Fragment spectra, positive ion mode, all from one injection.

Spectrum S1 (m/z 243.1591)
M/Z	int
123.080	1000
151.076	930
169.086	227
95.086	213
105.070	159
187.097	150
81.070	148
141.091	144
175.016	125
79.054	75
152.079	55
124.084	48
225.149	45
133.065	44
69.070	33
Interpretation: Likely formula C13H22O4 ([M+H]+, ion C13H23O4+). Estimated probability 0.89. tR 208 s.
Fragment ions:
79.054 C6H7+
81.070 C6H9+
95.086 C7H11+
105.070 C8H9+
123.080 C8H11O+
133.065 C9H9O+
141.091 C8H13O2+
169.086 C9H13O3+
187.097 C9H15O4+
225.149 C13H21O3+

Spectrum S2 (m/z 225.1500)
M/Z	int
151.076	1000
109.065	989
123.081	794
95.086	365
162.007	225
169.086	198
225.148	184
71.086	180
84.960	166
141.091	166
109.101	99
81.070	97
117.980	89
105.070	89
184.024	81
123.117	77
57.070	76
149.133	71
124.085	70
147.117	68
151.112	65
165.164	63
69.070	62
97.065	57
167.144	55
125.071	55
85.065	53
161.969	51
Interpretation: Ion formula probably C13H21O3+. A better scan would help confirm this. Estimated probability 0.73. tR 209 s.
Fragment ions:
57.070 C4H9+
69.070 C5H9+
71.086 C5H11+
81.070 C6H9+
85.065 C5H9O+
95.086 C7H11+
97.065 C6H9O+
105.070 C8H9+
109.065 C7H9O+
109.101 C8H13+
123.081 C8H11O+
123.117 C9H15+
141.091 C8H13O2+
147.117 C11H15+
149.133 C11H17+
151.076 C9H11O2+
151.112 C10H15O+
167.144 C11H19O+
169.086 C9H13O3+
225.148 precursor

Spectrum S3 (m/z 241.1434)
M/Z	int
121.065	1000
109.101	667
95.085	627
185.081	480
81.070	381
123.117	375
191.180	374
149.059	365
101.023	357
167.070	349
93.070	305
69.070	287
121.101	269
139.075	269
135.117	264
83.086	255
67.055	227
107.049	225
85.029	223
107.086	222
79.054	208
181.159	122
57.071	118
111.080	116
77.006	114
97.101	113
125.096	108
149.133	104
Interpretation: Ion formula probably C13H21O4+. Estimated probability 0.89. tR 211 s.
Candidates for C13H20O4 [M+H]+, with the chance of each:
diethyldiallylmalonate, C=CCC(CC=C)(C(=O)OCC)C(=O)OCC: 14%
C=C1CC(C(=O)OCC)(C(=O)OCC)CC1C: 3%
something else: 83%
Fragment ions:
57.071 C4H9+
67.055 C5H7+
69.070 C5H9+
79.054 C6H7+
81.070 C6H9+
83.086 C6H11+
85.029 C4H5O2+
93.070 C7H9+
95.085 C7H11+
97.101 C7H13+
101.023 C4H5O3+
107.049 C7H7O+
107.086 C8H11+
109.101 C8H13+
111.080 C7H11O+
121.065 C8H9O+
121.101 C9H13+
123.117 C9H15+
125.096 C8H13O+
135.117 C10H15+
139.075 C8H11O2+
149.133 C11H17+
167.070 C9H11O3+
185.081 C9H13O4+

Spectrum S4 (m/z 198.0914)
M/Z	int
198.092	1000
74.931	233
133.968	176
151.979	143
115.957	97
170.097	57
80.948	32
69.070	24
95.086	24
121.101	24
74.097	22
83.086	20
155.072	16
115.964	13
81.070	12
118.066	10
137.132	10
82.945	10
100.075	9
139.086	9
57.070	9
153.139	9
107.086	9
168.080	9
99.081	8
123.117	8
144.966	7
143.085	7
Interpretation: Reads as calcium adduct ion (CaC7H16N3O+). Estimated probability 0.53. tR 211 s.

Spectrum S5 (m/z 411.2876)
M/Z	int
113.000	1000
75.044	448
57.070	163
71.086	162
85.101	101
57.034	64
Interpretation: [M+H]+ of C20H43O6P; a weak lead is mlpa(O-16:0), CCCCCCCCCCCCCCCCOCC(O)COP(=O)(O)OC or something close to it. Likely class: Glycerophospholipids. Estimated probability 0.64. tR 212 s.
Candidates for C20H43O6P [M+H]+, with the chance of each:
mlpa(O-16:0), CCCCCCCCCCCCCCCCOCC(O)COP(=O)(O)OC: 64%
something else: 36%
Fragment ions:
57.034 C3H5O+
57.070 C4H9+
71.086 C5H11+
75.044 C3H7O2+
85.101 C6H13+
113.000 CH6O4P+

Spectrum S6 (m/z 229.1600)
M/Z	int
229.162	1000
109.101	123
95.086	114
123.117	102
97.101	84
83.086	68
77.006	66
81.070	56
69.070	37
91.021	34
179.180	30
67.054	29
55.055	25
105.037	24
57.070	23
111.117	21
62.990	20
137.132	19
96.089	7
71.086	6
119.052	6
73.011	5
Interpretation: Ion formula probably C13H25OS+. Estimated probability 0.85. tR 214 s.
Fragment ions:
55.055 C4H7+
57.070 C4H9+
62.990 CH3OS+
67.054 C5H7+
69.070 C5H9+
71.086 C5H11+
73.011 C3H5S+
77.006 C2H5OS+
81.070 C6H9+
83.086 C6H11+
91.021 C3H7OS+
95.086 C7H11+
97.101 C7H13+
105.037 C4H9OS+
109.101 C8H13+
111.117 C8H15+
119.052 C5H11OS+
123.117 C9H15+
137.132 C10H17+
179.180 C13H23+
229.162 precursor

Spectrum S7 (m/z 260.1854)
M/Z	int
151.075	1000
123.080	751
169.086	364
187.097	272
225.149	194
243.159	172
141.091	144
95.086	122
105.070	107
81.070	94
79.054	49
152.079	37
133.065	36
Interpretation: Likely formula C13H22O4 ([M+NH4]+, ion C13H26NO4+). Estimated probability 0.99. tR 215 s.
Fragment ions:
79.054 C6H7+
81.070 C6H9+
95.086 C7H11+
105.070 C8H9+
123.080 C8H11O+
141.091 C8H13O2+
187.097 C9H15O4+
225.149 C13H21O3+
243.159 C13H23O4+

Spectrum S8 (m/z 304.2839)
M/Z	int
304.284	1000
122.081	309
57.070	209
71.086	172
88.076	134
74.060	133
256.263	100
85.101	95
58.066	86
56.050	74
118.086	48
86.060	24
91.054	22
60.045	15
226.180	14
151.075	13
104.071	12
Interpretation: Likely formula C17H37NO3 ([M+H]+, ion C17H38NO3+). Likely class: Organonitrogen compounds. Estimated probability 0.83. tR 215 s.
Candidates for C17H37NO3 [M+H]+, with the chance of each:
N,N-bis(2-hydroxyethyl)tridecan-1-amine oxide, CCCCCCCCCCCCC[N+]([O-])(CCO)CCO: 49%
something else: 51%
Fragment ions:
56.050 C3H6N+
57.070 C4H9+
58.066 C3H8N+
60.045 C2H6NO+
71.086 C5H11+
74.060 C3H8NO+
85.101 C6H13+
86.060 C4H8NO+
88.076 C4H10NO+
91.054 C7H7+
118.086 C5H12NO2+
122.081 C4H12NO3+
256.263 C16H34NO+
304.284 precursor

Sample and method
Source given for the study: environmental samples
Mass spectrometer: Q Exactive
Preparation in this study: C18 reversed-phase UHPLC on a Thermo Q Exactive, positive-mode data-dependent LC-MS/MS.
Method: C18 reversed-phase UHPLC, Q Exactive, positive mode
Data set: EMP 500 Metabolomics
